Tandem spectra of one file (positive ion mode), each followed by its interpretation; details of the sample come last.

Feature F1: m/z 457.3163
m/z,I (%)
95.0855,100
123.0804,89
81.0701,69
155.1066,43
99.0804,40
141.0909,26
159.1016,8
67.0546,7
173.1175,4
Candidate ion formulas, none certain: C25H45O7+, score 0.90. Top candidate: [M+H]+ of C25H44O7. Under C25H45O7+: main product ions: 173.1175 C9H17O3+, 159.1016 C8H15O3+, 155.1066 C9H15O2+, 141.0909 C8H13O2+, 123.0804 C8H11O+, 99.0804 C6H11O+, 95.0855 C7H11+, 81.0701 C6H9+, 67.0546 C5H7+. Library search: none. Eluted at 7.2 min.

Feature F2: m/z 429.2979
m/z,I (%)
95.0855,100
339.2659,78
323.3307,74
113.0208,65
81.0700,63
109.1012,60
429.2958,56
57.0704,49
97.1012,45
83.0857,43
Ion formula probably C25H42NaO4+. Eluted at 7.3 min.
Peak formulas, by exact mass: 57.0704 C4H9+; 81.0700 C6H9+; 83.0857 C6H11+; 95.0855 C7H11+; 97.1012 C7H13+; 109.1012 C8H13+; 113.0208 C3H6NaO3+; 339.2659 C22H36NaO+ (loss of C3H6O3); 429.2958 precursor

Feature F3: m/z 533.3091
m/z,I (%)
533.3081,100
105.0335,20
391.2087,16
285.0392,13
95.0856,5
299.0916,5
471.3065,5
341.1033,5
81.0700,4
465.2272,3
Fragments with one fitting formula: 95.0856 C7H11+, 81.0700 C6H9+. Candidate ion formulas, none certain: C28H46NaO8+, score 0.10. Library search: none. Eluted at 7.1 min.

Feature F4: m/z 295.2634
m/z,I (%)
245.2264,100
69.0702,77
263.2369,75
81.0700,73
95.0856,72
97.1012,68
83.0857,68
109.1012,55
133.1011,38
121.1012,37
A weak lead: FA 18:1;O methyl ester, C19H36O3, [M+H-H2O]+. Eluted at 7.4 min.
Peak formulas, by exact mass: 69.0702 C5H9+; 81.0700 C6H9+; 83.0857 C6H11+; 95.0856 C7H11+; 97.1012 C7H13+; 109.1012 C8H13+; 133.1011 C10H13+; 245.2264 C18H29+ (loss of CH6O2); 263.2369 C18H31O+ (loss of CH4O)

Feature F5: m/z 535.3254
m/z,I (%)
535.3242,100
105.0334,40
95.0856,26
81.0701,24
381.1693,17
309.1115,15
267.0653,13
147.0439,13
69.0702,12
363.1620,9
Ion formula probably C28H48NaO8+. Eluted at 7.4 min.
Peak formulas, by exact mass: 69.0702 C5H9+; 81.0701 C6H9+; 95.0856 C7H11+; 105.0334 C7H5O+; 147.0439 C9H7O2+; 535.3242 precursor

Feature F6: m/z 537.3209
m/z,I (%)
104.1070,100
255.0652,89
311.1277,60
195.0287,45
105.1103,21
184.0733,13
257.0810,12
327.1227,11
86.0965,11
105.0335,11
Fragments with one fitting formula: 104.1070 C5H14NO+, 86.0965 C5H12N+. No confident formula. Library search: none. Eluted at 7.3 min.

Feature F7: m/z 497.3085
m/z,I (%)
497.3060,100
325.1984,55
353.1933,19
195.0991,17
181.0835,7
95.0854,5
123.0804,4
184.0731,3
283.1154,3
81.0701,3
Candidate ion formulas, none certain: C25H46NaO8+, score 0.57. Top candidate: [M+Na]+ of C25H46O8. Under C25H46NaO8+: main product ions: 353.1933 C17H30NaO6+, 325.1984 C16H30NaO5+, 283.1154 C12H20NaO6+, 195.0991 C9H16NaO3+, 181.0835 C8H14NaO3+, 123.0804 C8H11O+, 95.0854 C7H11+, 81.0701 C6H9+. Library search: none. Eluted at 7.2 min.

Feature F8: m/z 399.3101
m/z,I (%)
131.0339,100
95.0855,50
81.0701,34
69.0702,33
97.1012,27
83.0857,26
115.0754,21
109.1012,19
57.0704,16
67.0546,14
Ion formula probably C23H43O5+. Eluted at 7.4 min.
Peak formulas, by exact mass: 57.0704 C4H9+; 67.0546 C5H7+; 69.0702 C5H9+; 81.0701 C6H9+; 83.0857 C6H11+; 95.0855 C7H11+; 97.1012 C7H13+; 109.1012 C8H13+; 115.0754 C6H11O2+; 131.0339 C5H7O4+

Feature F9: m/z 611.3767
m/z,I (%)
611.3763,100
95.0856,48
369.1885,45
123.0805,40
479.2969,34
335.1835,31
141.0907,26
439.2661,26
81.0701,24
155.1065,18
Fragments with one fitting formula: 155.1065 C9H15O2+, 141.0907 C8H13O2+, 123.0805 C8H11O+, 95.0856 C7H11+, 81.0701 C6H9+. No confident formula. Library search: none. Eluted at 7.3 min.

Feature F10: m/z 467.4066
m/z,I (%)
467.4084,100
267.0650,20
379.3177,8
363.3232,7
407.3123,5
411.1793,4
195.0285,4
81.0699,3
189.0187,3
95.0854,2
Fragments with one fitting formula: 95.0854 C7H11+, 81.0699 C6H9+. No confident formula. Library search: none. Eluted at 7.3 min.

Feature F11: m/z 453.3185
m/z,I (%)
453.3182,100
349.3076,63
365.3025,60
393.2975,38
Ion C24H46NaO6+, likely [M+Na]+ of C24H46O6; structure open. Eluted at 7.1 min.
Peak formulas, by exact mass: 349.3076 C21H42NaO2+; 365.3025 C21H42NaO3+ (loss of C3H4O3); 393.2975 C22H42NaO4+ (loss of C2H4O2); 453.3182 precursor

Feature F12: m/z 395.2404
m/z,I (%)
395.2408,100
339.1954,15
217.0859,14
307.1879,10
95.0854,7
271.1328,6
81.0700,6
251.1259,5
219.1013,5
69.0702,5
Fragments with one fitting formula: 95.0854 C7H11+, 81.0700 C6H9+, 69.0702 C5H9+. No confident formula. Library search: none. Eluted at 7.2 min.

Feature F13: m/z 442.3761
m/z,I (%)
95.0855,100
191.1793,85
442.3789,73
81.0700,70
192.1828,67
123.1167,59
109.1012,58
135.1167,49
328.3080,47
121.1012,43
The ion is C30H49O2+. Likely class: Prenol lipids. What was isolated is the M+1 isotope of that ion. Eluted at 7.4 min.

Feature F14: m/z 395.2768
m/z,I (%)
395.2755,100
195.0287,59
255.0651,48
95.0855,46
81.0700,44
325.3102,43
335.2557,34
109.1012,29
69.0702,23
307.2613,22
Ion formula probably C21H40NaO5+. Another ion of the same compound would help confirm this. Eluted at 7.1 min.
Peak formulas, by exact mass: 69.0702 C5H9+; 81.0700 C6H9+; 95.0855 C7H11+; 109.1012 C8H13+; 307.2613 C18H36NaO2+ (loss of C3H4O3); 335.2557 C19H36NaO3+ (loss of C2H4O2); 395.2755 precursor

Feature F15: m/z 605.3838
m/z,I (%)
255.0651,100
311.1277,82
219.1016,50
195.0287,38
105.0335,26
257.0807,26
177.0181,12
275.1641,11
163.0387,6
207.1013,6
Ion C38H53O6+, likely [M+H]+ of C38H52O6; structure open. Eluted at 7.3 min.
Peak formulas, by exact mass: 105.0335 C7H5O+; 163.0387 C9H7O3+; 177.0181 C9H5O4+; 195.0287 C9H7O5+; 207.1013 C12H15O3+; 219.1016 C13H15O3+; 255.0651 C15H11O4+; 257.0807 C15H13O4+; 275.1641 C17H23O3+; 311.1277 C19H19O4+

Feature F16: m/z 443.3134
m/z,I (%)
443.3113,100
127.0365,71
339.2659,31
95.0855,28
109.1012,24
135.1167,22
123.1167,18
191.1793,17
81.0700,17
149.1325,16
Fragments with one fitting formula: 149.1325 C11H17+, 123.1167 C9H15+, 109.1012 C8H13+, 95.0855 C7H11+, 81.0700 C6H9+. Candidate ion formulas, none certain: C26H44NaO4+, score 0.25. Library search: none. Eluted at 7.3 min.

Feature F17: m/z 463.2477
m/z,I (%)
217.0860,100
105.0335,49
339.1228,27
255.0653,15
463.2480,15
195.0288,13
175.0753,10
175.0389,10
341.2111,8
Ion formula probably C29H35O5+. Eluted at 7.3 min.
Peak formulas, by exact mass: 105.0335 C7H5O+; 175.0389 C10H7O3+; 175.0753 C11H11O2+; 195.0288 C9H7O5+; 217.0860 C13H13O3+; 255.0653 C15H11O4+; 339.1228 C20H19O5+; 341.2111 C22H29O3+; 463.2480 precursor

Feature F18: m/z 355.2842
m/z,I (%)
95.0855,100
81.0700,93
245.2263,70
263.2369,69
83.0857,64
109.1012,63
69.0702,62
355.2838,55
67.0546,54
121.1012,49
Ion C21H39O4+, likely [M+H]+ of C21H38O4; structure open. Eluted at 7.4 min.
Peak formulas, by exact mass: 67.0546 C5H7+; 69.0702 C5H9+; 81.0700 C6H9+; 83.0857 C6H11+; 95.0855 C7H11+; 109.1012 C8H13+; 245.2263 C18H29+; 263.2369 C18H31O+ (loss of C3H8O3); 355.2838 precursor

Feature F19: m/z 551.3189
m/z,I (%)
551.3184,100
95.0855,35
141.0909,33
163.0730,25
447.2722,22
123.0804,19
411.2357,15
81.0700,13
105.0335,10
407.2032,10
Ion formula probably C28H48NaO9+. Eluted at 7.2 min.
Peak formulas, by exact mass: 81.0700 C6H9+; 95.0855 C7H11+; 105.0335 C7H5O+; 123.0804 C8H11O+; 141.0909 C8H13O2+; 163.0730 C8H12NaO2+; 407.2032 C20H32NaO7+; 411.2357 C20H36NaO7+; 447.2722 C24H40NaO6+; 551.3184 precursor

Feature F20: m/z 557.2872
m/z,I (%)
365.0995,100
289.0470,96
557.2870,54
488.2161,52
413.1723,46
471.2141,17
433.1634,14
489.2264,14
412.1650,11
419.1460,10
Candidate ion formulas, none certain: C28H46O9P+, score 0.76; C33H42NaO6+, score 0.18. Top candidate: [M+H]+ of C28H45O9P. Under C28H46O9P+: assigned ions: 489.2264 C23H38O9P+, 471.2141 C23H36O8P+, 433.1634 C19H30O9P+, 419.1460 C18H28O9P+, 413.1723 C20H30O7P+, 365.0995 C14H22O9P+, 289.0470 C11H14O7P+. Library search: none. Eluted at 7.1 min.

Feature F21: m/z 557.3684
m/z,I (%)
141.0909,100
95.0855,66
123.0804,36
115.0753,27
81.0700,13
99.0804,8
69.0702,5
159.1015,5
Candidate ion formulas, none certain: C30H53O9+, score 0.90. Under C30H53O9+: fragment formulas: 159.1015 C8H15O3+, 141.0909 C8H13O2+, 123.0804 C8H11O+, 115.0753 C6H11O2+, 99.0804 C6H11O+, 95.0855 C7H11+, 81.0700 C6H9+, 69.0702 C5H9+. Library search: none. Eluted at 7.4 min.

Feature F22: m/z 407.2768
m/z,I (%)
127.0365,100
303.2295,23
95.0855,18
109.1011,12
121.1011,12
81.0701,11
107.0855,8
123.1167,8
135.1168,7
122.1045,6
Ion formula probably C22H40NaO5+. Another ion of the same compound would help confirm this. Eluted at 7.1 min.
Peak formulas, by exact mass: 81.0701 C6H9+; 95.0855 C7H11+; 107.0855 C8H11+; 109.1011 C8H13+; 123.1167 C9H15+; 127.0365 C4H8NaO3+; 303.2295 C18H32NaO2+

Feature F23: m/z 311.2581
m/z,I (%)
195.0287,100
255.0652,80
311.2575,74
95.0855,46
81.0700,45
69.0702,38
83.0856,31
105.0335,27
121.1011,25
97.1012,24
Ion formula probably C19H35O3+. Eluted at 7.1 min.
Peak formulas, by exact mass: 69.0702 C5H9+; 81.0700 C6H9+; 83.0856 C6H11+; 95.0855 C7H11+; 97.1012 C7H13+; 105.0335 C7H5O+; 311.2575 precursor

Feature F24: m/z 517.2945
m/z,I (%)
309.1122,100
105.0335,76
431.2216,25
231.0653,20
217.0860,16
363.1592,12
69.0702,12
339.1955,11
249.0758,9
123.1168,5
Ion C33H41O5+, likely [M+H]+ of C33H40O5; structure open. Eluted at 7.0 min.
Peak formulas, by exact mass: 69.0702 C5H9+; 105.0335 C7H5O+; 123.1168 C9H15+; 217.0860 C13H13O3+; 231.0653 C13H11O4+; 249.0758 C13H13O5+; 309.1122 C19H17O4+; 339.1955 C22H27O3+; 363.1592 C23H23O4+; 431.2216 C28H31O4+ (loss of C5H10O)

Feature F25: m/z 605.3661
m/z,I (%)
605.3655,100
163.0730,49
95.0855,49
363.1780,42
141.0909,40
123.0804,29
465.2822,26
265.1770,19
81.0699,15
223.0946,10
Ion C29H58KO10+, likely [M+K]+ of C29H58O10; structure open. Likely class: Carboxylic acids and derivatives. Another ion of the same compound would help confirm this. Eluted at 7.4 min.
Peak formulas, by exact mass: 81.0699 C6H9+; 95.0855 C7H11+; 123.0804 C8H11O+; 141.0909 C8H13O2+; 363.1780 C15H32KO7+; 605.3655 precursor

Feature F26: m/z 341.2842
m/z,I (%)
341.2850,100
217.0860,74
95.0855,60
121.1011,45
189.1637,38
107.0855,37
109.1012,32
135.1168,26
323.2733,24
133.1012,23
The ion is C24H37O+. Eluted at 7.2 min.
Peak formulas, by exact mass: 95.0855 C7H11+; 107.0855 C8H11+; 109.1012 C8H13+; 133.1012 C10H13+; 189.1637 C14H21+; 323.2733 C24H35+ (loss of H2O); 341.2850 precursor

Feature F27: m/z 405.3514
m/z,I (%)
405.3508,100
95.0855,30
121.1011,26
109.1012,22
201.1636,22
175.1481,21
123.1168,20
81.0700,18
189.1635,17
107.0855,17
The ion is C30H45+. This scan alone may not settle the call. Eluted at 7.1 min.
Peak formulas, by exact mass: 81.0700 C6H9+; 95.0855 C7H11+; 107.0855 C8H11+; 109.1012 C8H13+; 123.1168 C9H15+; 175.1481 C13H19+; 189.1635 C14H21+; 201.1636 C15H21+; 405.3508 precursor
Candidates for C30H48O2 [M+H-2H2O]+, with the chance of each: Ganodermadiol, CC(=CCCC(C)C1CCC2(C)C3=CCC4C(C)(CCC(O)C4(C)C)C3=CCC12C)CO 0.10; something else 0.90

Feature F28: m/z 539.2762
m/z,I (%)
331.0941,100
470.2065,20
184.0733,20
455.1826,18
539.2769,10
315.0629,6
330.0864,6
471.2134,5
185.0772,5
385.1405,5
Ion C33H40NaO5+, likely [M+Na]+ of C33H40O5; structure open. Another ion of the same compound would help confirm this. Eluted at 7.1 min.
Peak formulas, by exact mass: 184.0733 C9H12O4+•; 315.0629 C18H12NaO4+; 331.0941 C19H16NaO4+; 385.1405 C23H22NaO4+; 455.1826 C27H28NaO5+ (loss of C6H12); 470.2065 C28H31NaO5+•; 471.2134 C28H32NaO5+ (loss of C5H8); 539.2769 precursor

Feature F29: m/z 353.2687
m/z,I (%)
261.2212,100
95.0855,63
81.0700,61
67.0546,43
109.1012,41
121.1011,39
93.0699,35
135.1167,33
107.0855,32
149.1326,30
A weak lead: MG 18:3, C21H36O4, [M+H]+. Eluted at 7.0 min.
Peak formulas, by exact mass: 67.0546 C5H7+; 81.0700 C6H9+; 93.0699 C7H9+; 95.0855 C7H11+; 107.0855 C8H11+; 109.1012 C8H13+; 149.1326 C11H17+; 261.2212 C18H29O+ (loss of C3H8O3)

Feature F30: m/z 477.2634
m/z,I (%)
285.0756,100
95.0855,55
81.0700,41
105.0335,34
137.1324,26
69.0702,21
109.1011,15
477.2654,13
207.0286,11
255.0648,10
Ion formula probably C30H37O5+. Eluted at 7.2 min.
Peak formulas, by exact mass: 69.0702 C5H9+; 81.0700 C6H9+; 95.0855 C7H11+; 105.0335 C7H5O+; 109.1011 C8H13+; 137.1324 C10H17+; 207.0286 C10H7O5+; 255.0648 C15H11O4+; 285.0756 C16H13O5+; 477.2654 precursor

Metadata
Source given for the study: environmental samples
Acquired on: Q Exactive
Preparation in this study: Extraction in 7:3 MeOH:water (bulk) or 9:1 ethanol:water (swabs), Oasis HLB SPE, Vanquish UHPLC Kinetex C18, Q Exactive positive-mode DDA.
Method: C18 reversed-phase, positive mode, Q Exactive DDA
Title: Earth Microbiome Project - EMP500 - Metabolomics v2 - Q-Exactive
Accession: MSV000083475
